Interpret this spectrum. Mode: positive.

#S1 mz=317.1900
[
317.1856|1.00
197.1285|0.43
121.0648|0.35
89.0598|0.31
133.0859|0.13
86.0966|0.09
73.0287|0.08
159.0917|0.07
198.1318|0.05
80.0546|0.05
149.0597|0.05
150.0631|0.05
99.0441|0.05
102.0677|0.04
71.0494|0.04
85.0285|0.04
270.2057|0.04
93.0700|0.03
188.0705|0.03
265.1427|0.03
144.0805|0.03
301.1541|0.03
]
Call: Small ions: 93.0700 C7H9+, 89.0598 C4H9O2+, 86.0966 C5H12N+, 85.0285 C4H5O2+, 73.0287 C3H5O2+, 71.0494 C4H7O+. Commonly read as 89.0598 (polyethylene glycol unit), 86.0966 (leucine or isoleucine immonium), though other structures fit. Ranked ion formulas (unconfirmed): C15H29N2O3S+ 0.15. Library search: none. tR 2.0 min.

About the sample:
Source: Homo sapiens
Instrument: Q Exactive
Extract: ethanol-water (9:1)
Material: feces
Method: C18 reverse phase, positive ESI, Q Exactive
Time: day 9
